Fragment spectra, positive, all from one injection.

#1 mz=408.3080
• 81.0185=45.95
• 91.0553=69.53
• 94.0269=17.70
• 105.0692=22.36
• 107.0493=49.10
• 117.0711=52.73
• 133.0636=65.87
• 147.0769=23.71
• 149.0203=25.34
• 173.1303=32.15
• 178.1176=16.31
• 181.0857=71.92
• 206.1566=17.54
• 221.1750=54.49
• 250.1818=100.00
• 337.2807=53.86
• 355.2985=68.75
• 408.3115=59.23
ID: Ion formula probably C24H42NO4+. A better scan would help confirm this. Confidence 0.71. Retention time: 9.0 min.
Fragment ions: m/z 81.0185 CH5O4+; m/z 91.0553 C7H7+; m/z 105.0692 C8H9+; m/z 107.0493 C7H7O+; m/z 133.0636 C9H9O+; m/z 181.0857 C10H13O3+; m/z 221.1750 C11H25O4+ (loss of C13H17N); m/z 408.3115 precursor

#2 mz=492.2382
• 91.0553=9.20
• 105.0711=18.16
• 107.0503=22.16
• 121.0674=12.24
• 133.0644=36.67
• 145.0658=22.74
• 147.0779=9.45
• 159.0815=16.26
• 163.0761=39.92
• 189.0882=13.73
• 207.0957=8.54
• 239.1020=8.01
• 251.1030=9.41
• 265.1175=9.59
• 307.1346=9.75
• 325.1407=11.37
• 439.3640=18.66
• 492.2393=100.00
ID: Ion formula C29H34NO6+; adduct and structure open. A better scan would help confirm this. Retention time: 9.0 min.

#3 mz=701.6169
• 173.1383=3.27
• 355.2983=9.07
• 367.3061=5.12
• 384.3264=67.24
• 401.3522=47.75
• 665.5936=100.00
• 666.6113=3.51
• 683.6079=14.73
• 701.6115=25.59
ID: Tentatively CCCCCCC(O)CCCCCCCCCCC(=O)NCc1cccc(CNC(=O)CCCCCCCCCCC(O)CCCCCC)c1 or a related isomer (C44H80N2O4, [M+H]+). Likely class: Fatty Acyls. Confidence 0.55. Retention time: 9.0 min.
Candidates for C44H80N2O4 [M+H]+, with the chance of each: CCCCCCC(O)CCCCCCCCCCC(=O)NCc1cccc(CNC(=O)CCCCCCCCCCC(O)CCCCCC)c1 (55%); CCCCCCC(O)CCCCCCCCCCC(=O)NCc1ccc(CNC(=O)CCCCCCCCCCC(O)CCCCCC)cc1 (5%); none of these (40%)
Fragment ions: m/z 355.2983 C25H39O+; m/z 384.3264 C26H42NO+; m/z 401.3522 C26H45N2O+; m/z 665.5936 C44H77N2O2+ (loss of 2 H2O); m/z 683.6079 C44H79N2O3+ (loss of H2O); m/z 701.6115 precursor

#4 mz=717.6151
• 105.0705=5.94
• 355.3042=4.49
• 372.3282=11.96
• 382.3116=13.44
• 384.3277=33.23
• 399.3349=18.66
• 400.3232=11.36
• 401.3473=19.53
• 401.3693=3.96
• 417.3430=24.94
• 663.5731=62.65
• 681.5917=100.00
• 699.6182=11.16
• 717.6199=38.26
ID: Ion C44H81N2O5+, likely [M+H]+ of C44H80N2O5; structure open. Confidence 0.72. Retention time: 8.9 min.
Fragment ions: m/z 105.0705 C8H9+; m/z 372.3282 C25H42NO+; m/z 382.3116 C26H40NO+; m/z 384.3277 C26H42NO+; m/z 399.3349 C26H43N2O+; m/z 400.3232 C26H42NO2+; m/z 681.5917 C44H77N2O3+ (loss of 2 H2O); m/z 717.6199 precursor

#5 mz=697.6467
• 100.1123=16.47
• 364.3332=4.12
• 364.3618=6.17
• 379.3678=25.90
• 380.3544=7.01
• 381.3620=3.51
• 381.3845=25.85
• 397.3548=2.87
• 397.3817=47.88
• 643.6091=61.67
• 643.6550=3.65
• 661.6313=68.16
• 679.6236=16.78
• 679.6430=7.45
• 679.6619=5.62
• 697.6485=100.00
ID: Reads as inorganic or metal-containing ion. Confidence 0.80. Retention time: 8.9 min.

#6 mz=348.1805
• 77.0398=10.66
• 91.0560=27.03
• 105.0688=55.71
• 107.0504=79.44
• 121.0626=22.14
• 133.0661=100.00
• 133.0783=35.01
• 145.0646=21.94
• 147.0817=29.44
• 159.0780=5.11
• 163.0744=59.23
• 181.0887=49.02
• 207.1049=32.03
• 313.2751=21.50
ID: Ion formula C19H26NO5+; adduct and structure open. A better scan would help confirm this. Retention time: 9.0 min.

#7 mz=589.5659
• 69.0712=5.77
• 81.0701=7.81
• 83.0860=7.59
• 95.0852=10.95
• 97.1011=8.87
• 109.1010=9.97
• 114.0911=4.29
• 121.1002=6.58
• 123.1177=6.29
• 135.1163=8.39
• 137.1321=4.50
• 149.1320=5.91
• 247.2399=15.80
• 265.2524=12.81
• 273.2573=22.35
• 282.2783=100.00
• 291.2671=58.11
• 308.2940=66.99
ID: Ion formula probably C38H73N2O2+. Confidence 0.71. Retention time: 8.9 min.
Fragment ions: m/z 81.0701 C6H9+; m/z 83.0860 C6H11+; m/z 95.0852 C7H11+; m/z 97.1011 C7H13+; m/z 109.1010 C8H13+; m/z 114.0911 C6H12NO+; m/z 121.1002 C9H13+; m/z 123.1177 C9H15+; m/z 135.1163 C10H15+; m/z 137.1321 C10H17+; m/z 149.1320 C11H17+; m/z 265.2524 C18H33O+; m/z 273.2573 C20H33+; m/z 282.2783 C18H36NO+; m/z 291.2671 C20H35O+; m/z 308.2940 C20H38NO+

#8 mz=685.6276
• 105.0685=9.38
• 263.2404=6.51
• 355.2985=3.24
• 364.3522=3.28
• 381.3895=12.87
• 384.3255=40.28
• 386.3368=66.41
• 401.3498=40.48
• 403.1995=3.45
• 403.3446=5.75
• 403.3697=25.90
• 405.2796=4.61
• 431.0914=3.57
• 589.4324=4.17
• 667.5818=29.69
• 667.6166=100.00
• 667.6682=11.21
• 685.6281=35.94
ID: Ion C44H81N2O3+, likely [M+H]+ of C44H80N2O3; structure open. A better scan would help confirm this. Confidence 0.76. Retention time: 9.0 min.
Candidates for C44H80N2O3 [M+H]+, with the chance of each: CCCCCCCCCCCCCCCCCC(=O)NCc1cccc(CNC(=O)CCCCCCCCCCC(O)CCCCCC)c1 (15%); CCCCCCCCCCCCCCCCCC(=O)NCc1cccc(CNC(=O)CCCCCCCCCCCCCCCCCO)c1 (in silico) (10%); none of these (75%)
Fragment ions: m/z 384.3255 C26H42NO+; m/z 401.3498 C26H45N2O+; m/z 403.3697 C26H47N2O+; m/z 667.6166 C44H79N2O2+ (loss of H2O); m/z 685.6281 precursor

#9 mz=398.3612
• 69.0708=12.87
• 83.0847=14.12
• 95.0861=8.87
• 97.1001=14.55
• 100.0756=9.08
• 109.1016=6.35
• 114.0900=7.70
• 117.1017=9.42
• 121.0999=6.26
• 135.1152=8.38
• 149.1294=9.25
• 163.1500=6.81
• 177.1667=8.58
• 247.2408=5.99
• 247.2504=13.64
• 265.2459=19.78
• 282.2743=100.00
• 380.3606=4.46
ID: Low-mass fragments fit 117.1017 C5H13N2O+, 109.1016 C8H13+, 97.1001 C7H13+, 95.0861 C7H11+, 83.0847 C6H11+, 69.0708 C5H9+. No formula scored well. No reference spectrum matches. Retention time: 8.9 min.

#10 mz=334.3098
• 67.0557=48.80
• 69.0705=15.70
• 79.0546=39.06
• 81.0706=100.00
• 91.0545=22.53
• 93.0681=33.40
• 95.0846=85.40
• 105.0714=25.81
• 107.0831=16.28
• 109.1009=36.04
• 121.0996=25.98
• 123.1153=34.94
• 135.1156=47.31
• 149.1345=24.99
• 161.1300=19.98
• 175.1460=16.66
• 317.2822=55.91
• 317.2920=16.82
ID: Neutral losses: NH3 to 317.2822. Tentative formulas, best first: C22H40NO+, score 0.76. If right, neutral C22H39NO, [M+H]+. If C22H40NO+: fragments: 317.2822 C22H37O+, 109.1009 C8H13+, 95.0846 C7H11+, 91.0545 C7H7+, 81.0706 C6H9+, 79.0546 C6H7+, 69.0705 C5H9+. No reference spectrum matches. Retention time: 9.1 min.

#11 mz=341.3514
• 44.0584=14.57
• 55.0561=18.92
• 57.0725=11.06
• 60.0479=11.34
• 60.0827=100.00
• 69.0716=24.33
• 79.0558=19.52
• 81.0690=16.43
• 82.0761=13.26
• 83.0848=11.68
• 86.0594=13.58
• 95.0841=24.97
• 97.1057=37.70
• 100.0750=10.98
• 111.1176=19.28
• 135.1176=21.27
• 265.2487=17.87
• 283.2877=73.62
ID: Ion formula C21H45N2O+; adduct and structure open. A better scan would help confirm this. Retention time: 8.8 min.

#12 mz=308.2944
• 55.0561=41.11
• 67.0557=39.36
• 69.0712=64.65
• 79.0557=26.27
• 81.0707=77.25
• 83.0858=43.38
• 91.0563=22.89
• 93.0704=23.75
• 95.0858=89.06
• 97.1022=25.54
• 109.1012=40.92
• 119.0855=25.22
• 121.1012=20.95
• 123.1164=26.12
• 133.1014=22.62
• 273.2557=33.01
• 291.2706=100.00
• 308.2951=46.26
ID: Ion formula C20H38NO+; adduct and structure open. Confidence 1.00. Retention time: 9.0 min.
Fragment ions: m/z 81.0707 C6H9+; m/z 83.0858 C6H11+; m/z 93.0704 C7H9+; m/z 95.0858 C7H11+; m/z 97.1022 C7H13+; m/z 109.1012 C8H13+ (loss of C12H25NO); m/z 119.0855 C9H11+ (loss of C11H27NO); m/z 121.1012 C9H13+ (loss of C11H25NO); m/z 123.1164 C9H15+ (loss of C11H23NO); m/z 133.1014 C10H13+ (loss of C10H25NO); m/z 273.2557 C20H33+ (loss of H2O + NH3); m/z 308.2951 precursor

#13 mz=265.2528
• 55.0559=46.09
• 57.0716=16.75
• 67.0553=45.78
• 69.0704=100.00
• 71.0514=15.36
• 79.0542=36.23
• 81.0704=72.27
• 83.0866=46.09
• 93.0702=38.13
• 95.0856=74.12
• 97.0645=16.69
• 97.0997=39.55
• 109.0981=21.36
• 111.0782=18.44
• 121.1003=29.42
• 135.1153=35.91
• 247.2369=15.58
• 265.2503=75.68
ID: Tentative formulas, best first: C18H33O+, score 0.77. If C18H33O+: fragments: 121.1003 C9H13+, 97.0645 C6H9O+, 95.0856 C7H11+, 93.0702 C7H9+, 83.0866 C6H11+, 81.0704 C6H9+, 79.0542 C6H7+, 69.0704 C5H9+. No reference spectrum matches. Retention time: 8.9 min.

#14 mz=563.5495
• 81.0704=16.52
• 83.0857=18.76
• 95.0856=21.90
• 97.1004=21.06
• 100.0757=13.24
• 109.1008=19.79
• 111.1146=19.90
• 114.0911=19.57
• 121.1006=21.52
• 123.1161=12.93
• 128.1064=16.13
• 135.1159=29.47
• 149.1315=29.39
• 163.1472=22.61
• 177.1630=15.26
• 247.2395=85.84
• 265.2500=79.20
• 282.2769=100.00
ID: Ion formula C36H71N2O2+; adduct and structure open. Likely class: Fatty Acyls. Confidence 1.00. Retention time: 8.9 min.
Fragment ions: m/z 81.0704 C6H9+; m/z 83.0857 C6H11+; m/z 95.0856 C7H11+; m/z 97.1004 C7H13+; m/z 100.0757 C5H10NO+; m/z 109.1008 C8H13+; m/z 114.0911 C6H12NO+; m/z 121.1006 C9H13+; m/z 123.1161 C9H15+; m/z 128.1064 C7H14NO+; m/z 135.1159 C10H15+; m/z 149.1315 C11H17+; m/z 163.1472 C12H19+; m/z 177.1630 C13H21+; m/z 247.2395 C13H31N2O2+

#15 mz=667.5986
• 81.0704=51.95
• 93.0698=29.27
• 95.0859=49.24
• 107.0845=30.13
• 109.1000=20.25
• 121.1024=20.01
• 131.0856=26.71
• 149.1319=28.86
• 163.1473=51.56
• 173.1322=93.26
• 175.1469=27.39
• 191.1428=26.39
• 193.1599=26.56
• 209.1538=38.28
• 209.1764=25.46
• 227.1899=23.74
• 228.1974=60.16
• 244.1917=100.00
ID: Low-mass fragments fit 173.1322 C13H17+, 163.1473 C12H19+, 149.1319 C11H17+, 131.0856 C10H11+, 95.0859 C7H11+, 93.0698 C7H9+, 81.0704 C6H9+. No formula scored well. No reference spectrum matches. Retention time: 8.9 min.

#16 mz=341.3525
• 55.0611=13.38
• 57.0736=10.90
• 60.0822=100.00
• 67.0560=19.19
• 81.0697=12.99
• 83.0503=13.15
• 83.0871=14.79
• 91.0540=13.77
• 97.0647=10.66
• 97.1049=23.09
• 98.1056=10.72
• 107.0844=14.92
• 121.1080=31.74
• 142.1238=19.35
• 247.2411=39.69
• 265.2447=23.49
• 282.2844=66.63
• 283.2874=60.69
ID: Ion formula probably C21H45N2O+. Retention time: 8.8 min.

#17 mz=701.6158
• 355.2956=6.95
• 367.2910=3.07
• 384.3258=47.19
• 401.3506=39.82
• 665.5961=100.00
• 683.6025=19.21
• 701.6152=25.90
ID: Tentatively CCCCCCC(O)CCCCCCCCCCC(=O)NCc1cccc(CNC(=O)CCCCCCCCCCC(O)CCCCCC)c1 or a related isomer (C44H80N2O4, [M+H]+). Likely class: Fatty Acyls. Confidence 0.55. Retention time: 9.0 min.
Candidates for C44H80N2O4 [M+H]+, with the chance of each: CCCCCCC(O)CCCCCCCCCCC(=O)NCc1cccc(CNC(=O)CCCCCCCCCCC(O)CCCCCC)c1 (55%); CCCCCCC(O)CCCCCCCCCCC(=O)NCc1ccc(CNC(=O)CCCCCCCCCCC(O)CCCCCC)cc1 (5%); none of these (40%)
Fragment ions: m/z 355.2956 C20H39N2O3+; m/z 384.3258 C26H42NO+; m/z 401.3506 C26H45N2O+; m/z 665.5961 C44H77N2O2+ (loss of 2 H2O); m/z 701.6152 precursor

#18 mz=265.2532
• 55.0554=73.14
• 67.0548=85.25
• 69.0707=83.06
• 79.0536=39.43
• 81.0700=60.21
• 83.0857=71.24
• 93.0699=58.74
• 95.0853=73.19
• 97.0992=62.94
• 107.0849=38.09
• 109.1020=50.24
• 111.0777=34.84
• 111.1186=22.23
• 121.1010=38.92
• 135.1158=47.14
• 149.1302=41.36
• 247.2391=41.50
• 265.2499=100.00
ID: Tentative formulas, best first: C18H33O+, score 0.91. If C18H33O+: peaks explained: 135.1158 C10H15+, 121.1010 C9H13+, 109.1020 C8H13+, 107.0849 C8H11+, 95.0853 C7H11+, 93.0699 C7H9+, 83.0857 C6H11+, 81.0700 C6H9+, 79.0536 C6H7+, 69.0707 C5H9+, 67.0548 C5H7+. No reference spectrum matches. Retention time: 8.8 min.

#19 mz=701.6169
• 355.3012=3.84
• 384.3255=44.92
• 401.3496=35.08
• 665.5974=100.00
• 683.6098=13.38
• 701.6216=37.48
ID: Tentatively CCCCCCC(O)CCCCCCCCCCC(=O)NCc1cccc(CNC(=O)CCCCCCCCCCC(O)CCCCCC)c1 or a related isomer (C44H80N2O4, [M+H]+). Likely class: Fatty Acyls. Confidence 0.55. Retention time: 9.1 min.
Candidates for C44H80N2O4 [M+H]+, with the chance of each: CCCCCCC(O)CCCCCCCCCCC(=O)NCc1cccc(CNC(=O)CCCCCCCCCCC(O)CCCCCC)c1 (55%); CCCCCCC(O)CCCCCCCCCCC(=O)NCc1ccc(CNC(=O)CCCCCCCCCCC(O)CCCCCC)cc1 (5%); none of these (40%)
Fragment ions: m/z 384.3255 C26H42NO+; m/z 665.5974 C44H77N2O2+ (loss of 2 H2O); m/z 683.6098 C44H79N2O3+ (loss of H2O); m/z 701.6216 precursor

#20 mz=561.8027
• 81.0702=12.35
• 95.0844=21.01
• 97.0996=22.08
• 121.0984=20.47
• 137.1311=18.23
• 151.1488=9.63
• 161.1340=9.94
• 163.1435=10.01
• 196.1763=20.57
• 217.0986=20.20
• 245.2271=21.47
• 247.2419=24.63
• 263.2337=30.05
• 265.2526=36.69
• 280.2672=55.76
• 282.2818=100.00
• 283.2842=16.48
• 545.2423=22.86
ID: Low-mass fragments fit 163.1435 C7H19N2O2+, 151.1488 C11H19+, 81.0702 C6H9+. No formula scored well. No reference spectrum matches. Retention time: 8.9 min.

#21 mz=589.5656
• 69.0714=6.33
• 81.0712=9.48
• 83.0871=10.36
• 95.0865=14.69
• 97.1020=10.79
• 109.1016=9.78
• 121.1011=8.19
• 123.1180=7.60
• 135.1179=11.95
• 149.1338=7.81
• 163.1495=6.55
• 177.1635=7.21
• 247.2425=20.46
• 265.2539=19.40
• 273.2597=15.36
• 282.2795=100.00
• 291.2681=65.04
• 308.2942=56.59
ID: Ion formula probably C38H73N2O2+. Confidence 0.71. Retention time: 9.0 min.
Fragment ions: m/z 95.0865 C7H11+; m/z 97.1020 C7H13+; m/z 109.1016 C8H13+; m/z 121.1011 C9H13+; m/z 177.1635 C13H21+; m/z 247.2425 C18H31+; m/z 265.2539 C18H33O+; m/z 282.2795 C18H36NO+; m/z 291.2681 C20H35O+; m/z 308.2942 C20H38NO+

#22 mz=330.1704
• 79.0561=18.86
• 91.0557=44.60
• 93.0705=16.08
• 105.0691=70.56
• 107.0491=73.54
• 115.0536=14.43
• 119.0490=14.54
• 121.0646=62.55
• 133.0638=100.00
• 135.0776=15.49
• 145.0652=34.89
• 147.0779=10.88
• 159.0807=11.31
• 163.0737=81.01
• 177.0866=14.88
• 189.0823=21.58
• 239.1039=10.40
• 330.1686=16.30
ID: Tentatively c1cc(OCC2CO2)ccc1Cc1ccc(OCC2CO2)cc1 or a related isomer (C19H20O4, [M+NH4]+). Likely class: Benzene and substituted derivatives. Confidence 0.56. Retention time: 9.0 min.
Candidates for C19H20O4 [M+NH4]+, with the chance of each: c1cc(OCC2CO2)ccc1Cc1ccc(OCC2CO2)cc1 (30%); c1ccc(OCC2CO2)c(Cc2ccccc2OCC2CO2)c1 (12%); c1ccc(OCC2CO2)c(Cc2ccc(OCC3CO3)cc2)c1 (7%); none of these (51%)
Fragment ions: m/z 93.0705 C7H9+; m/z 105.0691 C8H9+; m/z 107.0491 C7H7O+; m/z 115.0536 C9H7+; m/z 119.0490 C8H7O+; m/z 121.0646 C8H9O+; m/z 133.0638 C9H9O+ (loss of C10H15NO3); m/z 145.0652 C10H9O+ (loss of C9H15NO3); m/z 159.0807 C11H11O+ (loss of C8H13NO3); m/z 330.1686 precursor

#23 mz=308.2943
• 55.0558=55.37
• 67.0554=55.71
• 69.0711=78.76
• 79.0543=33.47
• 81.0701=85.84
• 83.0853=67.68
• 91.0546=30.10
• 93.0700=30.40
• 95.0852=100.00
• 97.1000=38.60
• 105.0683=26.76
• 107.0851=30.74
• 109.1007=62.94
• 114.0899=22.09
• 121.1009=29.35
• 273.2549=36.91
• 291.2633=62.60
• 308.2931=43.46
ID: Ion C20H38NO+, likely [M+H]+ of C20H37NO; structure open. Confidence 0.75. Retention time: 9.0 min.
Fragment ions: m/z 79.0543 C6H7+; m/z 81.0701 C6H9+; m/z 83.0853 C6H11+; m/z 91.0546 C7H7+; m/z 93.0700 C7H9+; m/z 95.0852 C7H11+; m/z 107.0851 C8H11+; m/z 109.1007 C8H13+ (loss of C12H25NO); m/z 121.1009 C9H13+ (loss of C11H25NO); m/z 308.2931 precursor

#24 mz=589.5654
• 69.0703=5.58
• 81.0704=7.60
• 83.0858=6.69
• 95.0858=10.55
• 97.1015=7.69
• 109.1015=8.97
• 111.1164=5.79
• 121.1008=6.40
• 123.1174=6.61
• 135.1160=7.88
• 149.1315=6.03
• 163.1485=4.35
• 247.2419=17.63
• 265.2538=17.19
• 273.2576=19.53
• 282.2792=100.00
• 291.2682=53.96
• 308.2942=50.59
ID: Ion C38H73N2O2+, likely [M+H]+ of C38H72N2O2; structure open. Confidence 0.71. Retention time: 9.0 min.
Fragment ions: m/z 69.0703 C5H9+; m/z 81.0704 C6H9+; m/z 83.0858 C6H11+; m/z 95.0858 C7H11+; m/z 97.1015 C7H13+; m/z 109.1015 C8H13+; m/z 111.1164 C8H15+; m/z 121.1008 C9H13+; m/z 123.1174 C9H15+; m/z 135.1160 C10H15+; m/z 149.1315 C11H17+; m/z 163.1485 C12H19+; m/z 247.2419 C18H31+; m/z 265.2538 C18H33O+; m/z 273.2576 C20H33+; m/z 282.2792 C18H36NO+; m/z 291.2682 C20H35O+; m/z 308.2942 C20H38NO+

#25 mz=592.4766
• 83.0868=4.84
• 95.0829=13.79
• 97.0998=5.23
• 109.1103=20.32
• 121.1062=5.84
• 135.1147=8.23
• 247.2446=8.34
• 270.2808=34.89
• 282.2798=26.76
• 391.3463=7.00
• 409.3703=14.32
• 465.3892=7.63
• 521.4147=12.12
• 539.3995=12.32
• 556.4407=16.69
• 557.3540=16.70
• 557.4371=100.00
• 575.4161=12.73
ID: Ion formula C32H66NO8+; adduct and structure open. A better scan would help confirm this. Confidence 0.92. Retention time: 9.0 min.
Fragment ions: m/z 270.2808 C17H36NO+; m/z 282.2798 C18H36NO+; m/z 557.4371 C32H61O7+ (loss of H2O + NH3)

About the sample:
Source given for the study: unidentified soil organisms
Instrument: TripleTOF 5600
Study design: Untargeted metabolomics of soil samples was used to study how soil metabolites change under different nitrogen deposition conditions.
Material: soil
Method: positive mode, TripleTOF 5600
Study: Nitrogen deposition soil samples
